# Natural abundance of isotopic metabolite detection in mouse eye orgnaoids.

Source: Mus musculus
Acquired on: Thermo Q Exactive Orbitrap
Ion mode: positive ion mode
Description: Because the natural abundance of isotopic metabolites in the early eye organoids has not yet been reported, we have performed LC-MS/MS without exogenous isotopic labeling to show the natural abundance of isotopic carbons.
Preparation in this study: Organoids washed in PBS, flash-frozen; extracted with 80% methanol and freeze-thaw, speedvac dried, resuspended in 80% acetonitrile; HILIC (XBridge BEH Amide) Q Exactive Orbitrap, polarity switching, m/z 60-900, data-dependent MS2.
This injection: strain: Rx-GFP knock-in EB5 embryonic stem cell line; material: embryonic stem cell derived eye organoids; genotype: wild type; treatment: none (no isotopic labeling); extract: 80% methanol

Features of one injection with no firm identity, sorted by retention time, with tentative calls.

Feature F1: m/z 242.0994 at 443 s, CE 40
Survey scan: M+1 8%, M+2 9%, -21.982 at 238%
105.0345: 10 / 112.0368: 33 = C3H7NNaO2+ / 128.8455: 11 / 153.0521: 18 = C6H10NaO3+ / 181.8486: 10 / 224.0898: 39 = C9H15NNaO4+ / 242.0991: 100 = precursor
Result: [M+Na]+ of C9H17NO5, probably pantothenic acid, CC(C)(CO)C(O)C(=O)NCCC(=O)O.
Possible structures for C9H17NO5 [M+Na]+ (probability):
  0.83 pantothenic acid, CC(C)(CO)C(O)C(=O)NCCC(=O)O
  0.17 none of these

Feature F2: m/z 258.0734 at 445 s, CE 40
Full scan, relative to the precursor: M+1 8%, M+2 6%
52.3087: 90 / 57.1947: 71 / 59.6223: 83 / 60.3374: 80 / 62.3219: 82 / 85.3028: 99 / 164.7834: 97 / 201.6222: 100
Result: Composition C9H17KNO5+; not identified further. Another ion of the same compound would help confirm this. Some main peaks are unassigned, so the spectrum may be mixed.

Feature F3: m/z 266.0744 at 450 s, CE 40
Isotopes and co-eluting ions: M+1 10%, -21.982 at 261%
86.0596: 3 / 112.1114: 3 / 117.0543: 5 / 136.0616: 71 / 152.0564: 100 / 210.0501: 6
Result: Low-mass fragments fit 136.0616 C5H6N5+, 117.0543 C5H9O3+. Commonly read as 136.0616 (protonated adenine), though other structures fit.
